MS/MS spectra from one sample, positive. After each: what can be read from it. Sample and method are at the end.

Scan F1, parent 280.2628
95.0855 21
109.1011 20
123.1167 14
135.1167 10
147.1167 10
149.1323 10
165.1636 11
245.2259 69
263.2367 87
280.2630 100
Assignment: Tentatively the lipid FA 18:2 amide (C18H33NO, [M+H]+). RT 16.2 min.
Peak assignments: 95.0855 C7H11+; 109.1011 C8H13+; 123.1167 C9H15+; 135.1167 C10H15+; 147.1167 C11H15+; 149.1323 C11H17+; 165.1636 C12H21+; 245.2259 C18H29+ loss of H2O + NH3; 263.2367 C18H31O+ loss of NH3; 280.2630 C18H34NO+ (precursor)

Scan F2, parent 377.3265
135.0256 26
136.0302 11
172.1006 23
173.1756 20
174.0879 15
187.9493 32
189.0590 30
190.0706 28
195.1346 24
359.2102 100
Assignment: Fragments with one fitting formula: 173.1756 C8H21N4+. No confident formula. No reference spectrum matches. RT 17.6 min.

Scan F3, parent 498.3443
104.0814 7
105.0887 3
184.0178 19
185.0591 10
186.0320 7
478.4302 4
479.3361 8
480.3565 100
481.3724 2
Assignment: Tentative composition C24H51NO7P+. What was isolated is the M+2 isotope of that ion. RT 17.9 min.

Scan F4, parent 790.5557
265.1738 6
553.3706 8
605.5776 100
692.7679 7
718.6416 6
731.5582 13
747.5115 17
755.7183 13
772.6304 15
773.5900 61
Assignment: Tentative composition C42H81NO10P+. RT 16.0 min.
Peak assignments: 731.5582 C41H80O8P+ loss of CHNO2

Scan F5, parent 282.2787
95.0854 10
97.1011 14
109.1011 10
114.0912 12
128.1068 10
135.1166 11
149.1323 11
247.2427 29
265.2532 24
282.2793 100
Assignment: Tentatively the lipid FA 18:1 amide (C18H35NO, [M+H]+). RT 16.2 min.
Peak assignments: 95.0854 C7H11+; 97.1011 C7H13+; 109.1011 C8H13+; 114.0912 C6H12NO+; 128.1068 C7H14NO+; 135.1166 C10H15+; 149.1323 C11H17+; 247.2427 C18H31+ loss of H2O + NH3; 265.2532 C18H33O+ loss of NH3; 282.2793 C18H36NO+ (precursor)

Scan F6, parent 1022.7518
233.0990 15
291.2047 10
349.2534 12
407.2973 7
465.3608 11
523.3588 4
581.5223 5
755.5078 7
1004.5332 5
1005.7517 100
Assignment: Tentative composition C51H108NO18+. A better scan would help confirm this. RT 16.1 min.

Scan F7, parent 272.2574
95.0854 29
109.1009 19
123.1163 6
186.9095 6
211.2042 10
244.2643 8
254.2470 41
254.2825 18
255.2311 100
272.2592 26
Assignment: Tentatively Myristoyl Ethanolamide, CCCCCCCCCCCCCC(=O)NCCO or a related isomer (C16H33NO2, [M+H]+). RT 17.4 min.
Peak assignments: 95.0854 C7H11+; 109.1009 C8H13+; 123.1163 C9H15+; 254.2470 C16H32NO+ loss of H2O; 255.2311 C16H31O2+ loss of NH3; 272.2592 C16H34NO2+ (precursor)
Ranked candidates for C16H33NO2 [M+H]+: Myristoyl Ethanolamide, CCCCCCCCCCCCCC(=O)NCCO: 62%; N-(3-hydroxypropyl)tridecanamide, CCCCCCCCCCCCC(=O)NCCCO: 8%; none of these: 30%

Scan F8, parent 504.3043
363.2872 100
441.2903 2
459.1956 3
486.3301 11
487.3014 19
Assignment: Tentative composition C23H48NNaO7P+. A better scan would help confirm this. RT 17.6 min.
Peak assignments: 363.2872 C21H40NaO3+

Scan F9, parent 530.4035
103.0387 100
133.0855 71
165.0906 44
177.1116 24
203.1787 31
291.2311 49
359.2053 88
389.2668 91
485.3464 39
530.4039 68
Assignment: Likely formula C29H52O7 ([M+NH4]+, ion C29H56NO7+). RT 16.2 min.
Peak assignments: 103.0387 C4H7O3+; 165.0906 C10H13O2+; 203.1787 C15H23+; 291.2311 C19H31O2+; 359.2053 C18H31O7+; 485.3464 C27H49O7+ loss of C2H7N; 530.4039 C29H56NO7+ (precursor)
Ranked candidates for C29H52O7 [M+NH4]+: CCCCCCCCCc1ccc(OCCOCCOCCOCCOCCOCCOCC)cc1: 7%; CCCCCCCCCCCc1ccc(OCCOCCOCCOCCOCCOCCO)cc1 (in silico): 3%; CC(C)OCCOCCOCCOCCOCCOCCOc1ccc(C(C)(C)CC(C)(C)C)cc1 (in silico): 3%; none of these: 87%

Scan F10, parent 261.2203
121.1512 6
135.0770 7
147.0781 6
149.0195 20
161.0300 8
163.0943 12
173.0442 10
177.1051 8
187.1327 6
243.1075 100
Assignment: The ion is C18H29O+. A better scan would help confirm this. Much of the strong signal is not assigned to this ion. RT 17.7 min.

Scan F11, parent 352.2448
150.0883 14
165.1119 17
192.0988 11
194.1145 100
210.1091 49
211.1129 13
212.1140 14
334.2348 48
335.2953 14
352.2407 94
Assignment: Neutral losses: H2O to 334.2348. Tentative formulas, best first: C18H35NNaO4+, score 0.31. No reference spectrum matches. RT 17.5 min.

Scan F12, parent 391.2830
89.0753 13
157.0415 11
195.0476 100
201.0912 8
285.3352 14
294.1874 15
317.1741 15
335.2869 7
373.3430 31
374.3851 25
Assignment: Tentative composition C24H39O4+. A better scan would help confirm this. Much of the strong signal is not assigned to this ion. RT 17.0 min.

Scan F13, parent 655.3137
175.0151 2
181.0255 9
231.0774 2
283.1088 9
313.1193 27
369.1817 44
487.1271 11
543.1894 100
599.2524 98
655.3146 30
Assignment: Neutral losses: C4H8 to 599.2524. Tentative formulas, best first: C40H44N2NaO5+, score 0.18. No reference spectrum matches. RT 16.8 min.

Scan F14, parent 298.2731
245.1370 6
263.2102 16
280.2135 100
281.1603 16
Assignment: The ion is C18H36NO2+. Much of the strong signal is not assigned to this ion. RT 16.4 min.

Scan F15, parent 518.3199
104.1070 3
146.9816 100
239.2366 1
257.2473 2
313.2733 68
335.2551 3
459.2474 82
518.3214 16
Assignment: Tentatively the lipid LPC 16:0 (C24H50NO7P, [M+Na]+). RT 16.8 min.
Peak assignments: 146.9816 C2H5NaO4P+; 313.2733 C19H37O3+; 459.2474 C21H41NaO7P+ loss of C3H9N; 518.3214 C24H50NNaO7P+ (precursor)

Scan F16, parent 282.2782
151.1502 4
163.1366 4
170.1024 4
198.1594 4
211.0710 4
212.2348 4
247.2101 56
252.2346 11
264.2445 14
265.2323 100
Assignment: Tentative composition C18H36NO+. Much of the strong signal is not assigned to this ion. RT 17.2 min.

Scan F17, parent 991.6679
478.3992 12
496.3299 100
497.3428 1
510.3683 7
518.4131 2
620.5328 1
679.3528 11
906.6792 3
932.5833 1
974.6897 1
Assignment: Tentatively the lipid LPC 16:0 (C24H50NO7P, [2M+H]+). Another ion of the same compound would help confirm this. RT 17.3 min.
Peak assignments: 478.3992 C26H57NO4P+; 496.3299 C24H52NO5P2+; 510.3683 C29H53NO4P+

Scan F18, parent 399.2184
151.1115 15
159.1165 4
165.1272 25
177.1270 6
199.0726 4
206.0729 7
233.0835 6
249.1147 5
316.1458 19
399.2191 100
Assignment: Tentative formulas, best first: C24H32ClN2O+, score 0.64. If right, neutral C24H31ClN2O, [M+H]+. Under C24H32ClN2O+: main product ions: 316.1458 C19H23ClNO+, 249.1147 C14H18ClN2+, 233.0835 C13H14ClN2+, 206.0729 C12H13ClN+, 177.1270 C12H17O+, 165.1272 C11H17O+, 159.1165 C12H15+, 151.1115 C10H15O+. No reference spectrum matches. RT 16.1 min.

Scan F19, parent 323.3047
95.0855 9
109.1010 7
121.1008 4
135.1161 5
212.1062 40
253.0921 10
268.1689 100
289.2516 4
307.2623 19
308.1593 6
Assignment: Fragments with one fitting formula: 109.1010 C8H13+, 95.0855 C7H11+. No confident formula. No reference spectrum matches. RT 17.9 min.

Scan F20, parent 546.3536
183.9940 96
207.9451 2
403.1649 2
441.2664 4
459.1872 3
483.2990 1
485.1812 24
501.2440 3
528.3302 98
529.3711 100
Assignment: The ion is C28H53NO7P+. A better scan would help confirm this. Much of the strong signal is not assigned to this ion. RT 16.5 min.

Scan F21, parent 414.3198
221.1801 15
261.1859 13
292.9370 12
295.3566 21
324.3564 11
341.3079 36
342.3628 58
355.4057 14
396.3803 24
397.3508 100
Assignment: Tentative composition C23H44NO5+. A better scan would help confirm this. RT 16.9 min.

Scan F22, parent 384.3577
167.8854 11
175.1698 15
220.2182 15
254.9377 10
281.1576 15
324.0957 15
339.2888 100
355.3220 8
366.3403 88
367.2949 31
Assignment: Tentative composition C22H46N3O2+. A better scan would help confirm this. RT 16.6 min.

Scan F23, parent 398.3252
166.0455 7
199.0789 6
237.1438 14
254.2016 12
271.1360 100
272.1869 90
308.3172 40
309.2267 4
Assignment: Tentative composition C23H44NO4+. A better scan would help confirm this. RT 17.1 min.

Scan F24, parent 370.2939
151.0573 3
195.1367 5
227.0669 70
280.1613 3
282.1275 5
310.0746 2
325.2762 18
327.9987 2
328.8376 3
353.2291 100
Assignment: The ion is C21H40NO4+. A better scan would help confirm this. Much of the strong signal is not assigned to this ion. RT 17.3 min.

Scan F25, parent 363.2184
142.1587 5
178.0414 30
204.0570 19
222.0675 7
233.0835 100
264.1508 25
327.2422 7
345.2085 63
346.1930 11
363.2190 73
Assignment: Likely formula C21H31ClN2O ([M+H]+, ion C21H32ClN2O+). RT 16.9 min.
Peak assignments: 142.1587 C9H20N+; 178.0414 C10H9ClN+; 204.0570 C12H11ClN+; 222.0675 C12H13ClNO+; 233.0835 C13H14ClN2+; 264.1508 C16H23ClN+ loss of C5H9NO; 327.2422 C21H31N2O+ loss of HCl; 345.2085 C21H30ClN2+ loss of H2O; 346.1930 C21H29ClNO+ loss of NH3; 363.2190 C21H32ClN2O+ (precursor)

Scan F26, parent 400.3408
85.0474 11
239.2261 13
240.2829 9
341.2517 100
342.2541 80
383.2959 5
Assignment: The ion is C23H46NO4+. A better scan would help confirm this. RT 17.1 min.

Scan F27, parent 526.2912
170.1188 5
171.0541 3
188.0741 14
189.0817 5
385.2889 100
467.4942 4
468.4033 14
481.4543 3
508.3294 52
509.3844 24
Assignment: Likely the lipid LPE 22:6 (C27H44NO7P, [M+H]+). A better scan would help confirm this. RT 16.7 min.

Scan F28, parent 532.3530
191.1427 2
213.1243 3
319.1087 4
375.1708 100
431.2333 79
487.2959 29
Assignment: Neutral losses: C2H7N to 487.2959. Tentative formulas, best first: C31H51NO4P+, score 0.42. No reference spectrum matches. RT 17.8 min.

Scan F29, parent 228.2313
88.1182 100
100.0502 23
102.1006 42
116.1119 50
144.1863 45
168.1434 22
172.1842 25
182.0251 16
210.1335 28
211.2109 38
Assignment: Tentative composition C14H30NO+. A better scan would help confirm this. RT 17.8 min.

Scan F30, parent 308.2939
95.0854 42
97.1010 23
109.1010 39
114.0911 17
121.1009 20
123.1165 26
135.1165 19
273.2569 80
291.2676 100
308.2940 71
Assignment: Likely the lipid FA 20:2 amide (C20H37NO, [M+H]+). RT 16.1 min.
Peak assignments: 95.0854 C7H11+; 97.1010 C7H13+; 109.1010 C8H13+; 114.0911 C6H12NO+; 121.1009 C9H13+; 123.1165 C9H15+; 135.1165 C10H15+; 273.2569 C20H33+ loss of H2O + NH3; 291.2676 C20H35O+ loss of NH3; 308.2940 C20H38NO+ (precursor)

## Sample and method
Sample origin: Mus musculus
Mass spectrometer: LTQ Orbitrap Velos
Study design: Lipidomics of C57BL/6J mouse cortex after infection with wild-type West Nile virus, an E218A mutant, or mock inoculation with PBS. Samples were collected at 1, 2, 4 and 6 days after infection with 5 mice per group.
Extract: MPLEx chloroform/methanol, lipid phase
Time: 2 days
Strain: C57BL/6J
Method: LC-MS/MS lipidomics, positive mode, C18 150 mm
Material: brain cortex
Treatment: wild-type West Nile virus
Dataset: Mouse cortex lipidome response to West Nile Virus
